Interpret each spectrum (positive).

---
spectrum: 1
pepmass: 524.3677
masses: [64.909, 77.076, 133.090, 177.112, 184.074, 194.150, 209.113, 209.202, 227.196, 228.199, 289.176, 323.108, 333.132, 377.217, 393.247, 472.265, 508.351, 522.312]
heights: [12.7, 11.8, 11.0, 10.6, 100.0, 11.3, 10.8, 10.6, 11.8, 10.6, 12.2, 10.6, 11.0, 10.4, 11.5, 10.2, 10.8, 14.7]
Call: Ion formula C26H55NO7P+; adduct and structure open. This scan alone may not settle the call. Retention 7.4 min.

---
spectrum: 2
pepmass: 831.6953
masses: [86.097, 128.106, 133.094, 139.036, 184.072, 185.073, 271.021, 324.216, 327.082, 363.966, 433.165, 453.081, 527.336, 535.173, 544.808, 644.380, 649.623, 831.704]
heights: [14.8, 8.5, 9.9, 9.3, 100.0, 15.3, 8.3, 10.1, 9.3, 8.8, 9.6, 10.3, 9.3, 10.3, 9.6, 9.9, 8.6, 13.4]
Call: Likely formula C47H92NO7P ([M+NH4]+, ion C47H96N2O7P+). Retention 7.6 min.
Fragment ions: 324.216: C18H30NO4+; 184.072: C5H15NO4P+; 128.106: C7H14NO+; 86.097: C5H12N+

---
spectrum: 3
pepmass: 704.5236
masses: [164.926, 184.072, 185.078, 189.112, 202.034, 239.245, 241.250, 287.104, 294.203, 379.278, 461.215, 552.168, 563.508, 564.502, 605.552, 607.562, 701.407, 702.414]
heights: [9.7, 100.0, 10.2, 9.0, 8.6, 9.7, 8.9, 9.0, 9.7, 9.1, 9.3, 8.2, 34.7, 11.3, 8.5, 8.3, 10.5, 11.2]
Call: Ion formula probably C38H75NO8P+. Likely class: Glycerophospholipids. Retention 7.6 min.
Fragment ions: 241.250: C16H33O+; 189.112: C9H17O4+; 184.072: C5H15NO4P+

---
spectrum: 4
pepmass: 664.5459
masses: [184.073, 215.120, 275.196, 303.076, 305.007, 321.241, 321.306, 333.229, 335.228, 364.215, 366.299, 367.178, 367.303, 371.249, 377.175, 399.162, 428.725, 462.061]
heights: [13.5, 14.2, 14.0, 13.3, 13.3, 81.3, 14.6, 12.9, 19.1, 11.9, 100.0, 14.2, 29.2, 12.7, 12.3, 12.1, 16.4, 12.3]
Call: Ion formula probably C40H74NO6+. This scan alone may not settle the call. Retention 7.8 min.

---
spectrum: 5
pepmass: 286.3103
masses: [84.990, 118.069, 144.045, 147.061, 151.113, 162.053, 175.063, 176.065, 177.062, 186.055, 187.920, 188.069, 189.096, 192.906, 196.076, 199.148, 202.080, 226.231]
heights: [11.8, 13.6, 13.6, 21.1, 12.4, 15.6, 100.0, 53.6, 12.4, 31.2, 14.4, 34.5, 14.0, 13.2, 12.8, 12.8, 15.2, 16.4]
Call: Unassigned. Retention 8.0 min.

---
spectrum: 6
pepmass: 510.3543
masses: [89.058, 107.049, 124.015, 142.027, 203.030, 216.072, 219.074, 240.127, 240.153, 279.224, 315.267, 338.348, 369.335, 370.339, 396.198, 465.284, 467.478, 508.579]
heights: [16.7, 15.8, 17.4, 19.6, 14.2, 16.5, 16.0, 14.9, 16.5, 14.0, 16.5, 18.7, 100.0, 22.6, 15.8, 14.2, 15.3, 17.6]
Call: Ion formula probably C25H53NO7P+. Retention 8.2 min.

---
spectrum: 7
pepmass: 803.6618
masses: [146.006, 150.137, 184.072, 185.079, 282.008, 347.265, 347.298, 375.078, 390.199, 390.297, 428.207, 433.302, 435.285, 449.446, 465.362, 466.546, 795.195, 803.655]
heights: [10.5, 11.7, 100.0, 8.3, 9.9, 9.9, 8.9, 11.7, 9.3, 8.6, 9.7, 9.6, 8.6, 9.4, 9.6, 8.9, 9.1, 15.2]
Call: Ion formula probably C45H92N2O7P+. Retention 8.2 min.
Fragment ions: 803.655: precursor; 449.446: C29H57N2O+; 185.079: C9H13O4+; 184.072: C5H15NO4P+

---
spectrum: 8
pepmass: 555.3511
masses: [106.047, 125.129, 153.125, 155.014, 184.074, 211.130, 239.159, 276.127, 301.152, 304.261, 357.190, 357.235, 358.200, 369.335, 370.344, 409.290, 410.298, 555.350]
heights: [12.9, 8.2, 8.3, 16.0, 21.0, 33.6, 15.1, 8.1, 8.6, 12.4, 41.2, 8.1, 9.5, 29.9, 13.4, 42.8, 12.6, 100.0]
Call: Neutral losses: C6H10O4 to 409.290. Retention 8.3 min.

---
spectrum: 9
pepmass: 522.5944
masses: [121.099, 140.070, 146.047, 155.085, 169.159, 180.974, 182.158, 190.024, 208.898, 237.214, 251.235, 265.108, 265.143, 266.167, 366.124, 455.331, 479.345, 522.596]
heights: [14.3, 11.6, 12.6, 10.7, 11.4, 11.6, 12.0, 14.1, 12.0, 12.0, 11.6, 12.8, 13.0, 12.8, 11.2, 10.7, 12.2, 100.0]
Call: Ion formula probably C36H76N+. This scan alone may not settle the call. Much of the strong signal is not assigned to this ion. Retention 8.8 min.

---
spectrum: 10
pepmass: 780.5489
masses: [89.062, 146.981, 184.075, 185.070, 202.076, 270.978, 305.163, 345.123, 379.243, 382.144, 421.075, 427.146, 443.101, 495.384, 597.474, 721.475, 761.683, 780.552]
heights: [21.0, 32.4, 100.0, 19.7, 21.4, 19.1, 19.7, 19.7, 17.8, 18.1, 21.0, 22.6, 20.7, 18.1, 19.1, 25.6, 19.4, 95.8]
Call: Ion formula probably C44H79NO8P+. This scan alone may not settle the call. Retention 8.8 min.

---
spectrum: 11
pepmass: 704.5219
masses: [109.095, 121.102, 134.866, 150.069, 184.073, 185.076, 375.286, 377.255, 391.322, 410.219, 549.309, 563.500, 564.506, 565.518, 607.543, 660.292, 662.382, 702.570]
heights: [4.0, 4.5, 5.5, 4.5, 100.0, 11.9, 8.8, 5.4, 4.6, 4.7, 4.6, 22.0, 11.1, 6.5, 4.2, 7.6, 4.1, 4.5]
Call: Ion formula probably C38H75NO8P+. Retention 8.8 min.
Fragment ions: 565.518: C36H69O4+; 563.500: C36H67O4+; 391.322: C25H43O3+; 184.073: C5H15NO4P+; 121.102: C9H13+

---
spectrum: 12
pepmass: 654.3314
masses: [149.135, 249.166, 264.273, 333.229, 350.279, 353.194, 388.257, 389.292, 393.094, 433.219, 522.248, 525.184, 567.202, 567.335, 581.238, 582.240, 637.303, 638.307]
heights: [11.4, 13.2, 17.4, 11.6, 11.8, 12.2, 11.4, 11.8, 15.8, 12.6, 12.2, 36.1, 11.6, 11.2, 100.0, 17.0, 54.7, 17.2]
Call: Ion formula probably C33H54NO8P2+. This spectrum alone may not be enough to confirm it. Retention 8.8 min.
Fragment ions: 637.303: C33H51O8P2+; 581.238: C29H43O8P2+; 567.335: C31H53O5P2+; 388.257: C24H36O4+•; 350.279: C18H41NO3P+; 333.229: C20H31NO3+•
Structure candidates for C33H50O8P2 [M+NH4]+, most likely first: 0.30 CC(C)(C)c1ccc(OP2(=O)OCC3(CO2)COP(=O)(Oc2ccc(C(C)(C)C)cc2C(C)(C)C)OC3)c(C(C)(C)C)c1; 0.70 not listed

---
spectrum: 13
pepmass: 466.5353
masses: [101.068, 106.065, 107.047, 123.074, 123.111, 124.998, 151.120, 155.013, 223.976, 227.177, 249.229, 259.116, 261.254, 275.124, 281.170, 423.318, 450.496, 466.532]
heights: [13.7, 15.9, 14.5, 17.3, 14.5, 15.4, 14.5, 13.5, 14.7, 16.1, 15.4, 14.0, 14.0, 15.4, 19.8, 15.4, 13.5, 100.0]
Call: Ion formula probably C32H68N+. This scan alone may not settle the call. Much of the strong signal is not assigned to this ion. Retention 8.9 min.

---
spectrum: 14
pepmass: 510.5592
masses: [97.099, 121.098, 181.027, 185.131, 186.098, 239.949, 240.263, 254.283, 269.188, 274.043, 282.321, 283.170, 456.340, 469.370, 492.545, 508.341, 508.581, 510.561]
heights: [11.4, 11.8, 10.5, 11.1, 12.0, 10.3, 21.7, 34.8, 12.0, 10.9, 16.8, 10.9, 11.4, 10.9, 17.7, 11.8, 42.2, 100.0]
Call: Ion formula probably C34H72NO+. This scan alone may not settle the call. Retention 9.4 min.

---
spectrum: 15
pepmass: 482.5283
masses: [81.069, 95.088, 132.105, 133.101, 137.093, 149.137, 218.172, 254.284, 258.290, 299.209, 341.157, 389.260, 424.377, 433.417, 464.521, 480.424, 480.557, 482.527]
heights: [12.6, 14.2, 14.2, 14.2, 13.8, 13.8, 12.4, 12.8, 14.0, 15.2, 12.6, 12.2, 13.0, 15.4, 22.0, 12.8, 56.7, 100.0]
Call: Ion formula C32H68NO+; adduct and structure open. This scan alone may not settle the call. Much of the strong signal is not assigned to this ion. Retention 9.5 min.

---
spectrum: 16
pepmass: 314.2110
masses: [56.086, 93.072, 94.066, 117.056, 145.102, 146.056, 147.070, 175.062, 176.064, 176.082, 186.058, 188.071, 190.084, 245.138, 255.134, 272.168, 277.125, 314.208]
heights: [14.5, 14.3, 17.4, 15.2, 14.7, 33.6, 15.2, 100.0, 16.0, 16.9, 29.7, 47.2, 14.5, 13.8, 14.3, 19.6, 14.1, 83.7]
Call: Likely formula C20H27NO2 ([M+H]+, ion C20H28NO2+). Much of the strong signal is not assigned to this ion. Retention 9.8 min.

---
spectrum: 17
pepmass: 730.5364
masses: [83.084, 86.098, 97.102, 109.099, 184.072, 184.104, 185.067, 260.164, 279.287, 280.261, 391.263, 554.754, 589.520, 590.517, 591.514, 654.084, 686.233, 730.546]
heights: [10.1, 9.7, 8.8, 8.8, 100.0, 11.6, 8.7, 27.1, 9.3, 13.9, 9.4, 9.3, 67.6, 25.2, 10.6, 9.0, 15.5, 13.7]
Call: Ion formula probably C40H77NO8P+. Likely class: Glycerophospholipids. Retention 10.0 min.
Fragment ions: 730.546: precursor; 589.520: C38H69O4+; 260.164: C16H22NO2+; 184.072: C5H15NO4P+; 97.102: C7H13+; 86.098: C5H12N+

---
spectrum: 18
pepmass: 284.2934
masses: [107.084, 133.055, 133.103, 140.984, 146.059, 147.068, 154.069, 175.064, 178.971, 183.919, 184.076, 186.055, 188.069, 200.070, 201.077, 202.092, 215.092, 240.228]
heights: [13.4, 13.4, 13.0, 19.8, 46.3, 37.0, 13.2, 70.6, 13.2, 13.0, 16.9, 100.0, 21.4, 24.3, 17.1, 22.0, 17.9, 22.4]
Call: Ion formula probably C18H38NO+. This scan alone may not settle the call. Much of the strong signal is not assigned to this ion. Retention 10.0 min.

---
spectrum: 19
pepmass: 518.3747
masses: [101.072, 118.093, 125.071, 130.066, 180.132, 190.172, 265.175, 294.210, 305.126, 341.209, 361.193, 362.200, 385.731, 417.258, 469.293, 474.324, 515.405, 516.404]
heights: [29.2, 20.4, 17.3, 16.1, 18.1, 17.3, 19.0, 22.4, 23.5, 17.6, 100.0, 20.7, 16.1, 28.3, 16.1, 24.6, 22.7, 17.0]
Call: By mass alone: 130.066 C9H8N+. Commonly read as 130.066 (indole methylene), though other structures fit. Retention 10.0 min.

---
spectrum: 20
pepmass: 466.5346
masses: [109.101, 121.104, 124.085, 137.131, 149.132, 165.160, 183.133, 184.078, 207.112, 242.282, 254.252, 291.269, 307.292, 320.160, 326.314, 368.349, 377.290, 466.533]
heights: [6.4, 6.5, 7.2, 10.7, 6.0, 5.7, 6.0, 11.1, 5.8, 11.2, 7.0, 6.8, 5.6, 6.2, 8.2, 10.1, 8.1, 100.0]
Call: Ion formula probably C32H68N+. Retention 10.1 min.

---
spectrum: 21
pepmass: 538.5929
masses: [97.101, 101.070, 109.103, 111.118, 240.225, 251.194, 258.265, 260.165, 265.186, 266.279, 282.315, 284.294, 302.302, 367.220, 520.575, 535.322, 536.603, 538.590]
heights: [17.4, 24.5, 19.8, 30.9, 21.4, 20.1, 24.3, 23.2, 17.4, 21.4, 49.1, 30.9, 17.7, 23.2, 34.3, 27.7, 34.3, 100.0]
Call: Ion formula probably C36H76NO+. Much of the strong signal is not assigned to this ion. Retention 10.3 min.

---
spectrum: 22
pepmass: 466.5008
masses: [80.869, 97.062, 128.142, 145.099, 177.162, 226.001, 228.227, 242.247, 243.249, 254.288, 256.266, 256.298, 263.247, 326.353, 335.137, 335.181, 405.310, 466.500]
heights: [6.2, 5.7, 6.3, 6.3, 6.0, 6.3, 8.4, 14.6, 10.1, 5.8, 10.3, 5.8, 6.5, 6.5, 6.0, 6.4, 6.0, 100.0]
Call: Ion formula probably C31H64NO+. This scan alone may not settle the call. Retention 10.6 min.

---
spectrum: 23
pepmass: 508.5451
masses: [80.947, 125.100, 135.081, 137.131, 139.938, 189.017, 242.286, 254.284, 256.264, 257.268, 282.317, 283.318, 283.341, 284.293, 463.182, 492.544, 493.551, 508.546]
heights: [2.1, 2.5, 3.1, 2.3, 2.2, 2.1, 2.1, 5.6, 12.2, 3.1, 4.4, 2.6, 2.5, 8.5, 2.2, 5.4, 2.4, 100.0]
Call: Ion formula probably C34H70NO+. Retention 10.6 min.

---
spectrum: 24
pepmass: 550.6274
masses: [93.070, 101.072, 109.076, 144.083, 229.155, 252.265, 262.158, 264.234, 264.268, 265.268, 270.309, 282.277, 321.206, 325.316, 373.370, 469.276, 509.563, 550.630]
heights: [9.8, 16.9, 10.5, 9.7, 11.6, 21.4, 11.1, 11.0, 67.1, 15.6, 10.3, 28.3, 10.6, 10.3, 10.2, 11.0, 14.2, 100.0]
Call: Ion formula probably C38H80N+. Much of the strong signal is not assigned to this ion. Retention 10.7 min.

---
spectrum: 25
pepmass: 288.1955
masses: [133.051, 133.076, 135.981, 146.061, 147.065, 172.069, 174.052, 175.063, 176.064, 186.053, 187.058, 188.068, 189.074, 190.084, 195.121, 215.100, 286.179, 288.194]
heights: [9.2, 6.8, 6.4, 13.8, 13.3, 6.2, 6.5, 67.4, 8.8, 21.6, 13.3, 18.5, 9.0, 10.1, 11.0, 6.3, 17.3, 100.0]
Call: Ion formula C18H26NO2+; adduct and structure open. Retention 11.0 min.

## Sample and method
Sample origin: Pseudomonas aeruginosa
Acquired on: maXis
Study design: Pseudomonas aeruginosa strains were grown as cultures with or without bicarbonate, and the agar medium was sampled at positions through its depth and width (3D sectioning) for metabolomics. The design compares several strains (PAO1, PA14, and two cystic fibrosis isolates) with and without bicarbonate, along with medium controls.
Strain: PACF09
Treatment: no bicarbonate (control)
Study: Bicarbonate and Pseudomonas 3D
Tags: 3D Microbial culture
Repository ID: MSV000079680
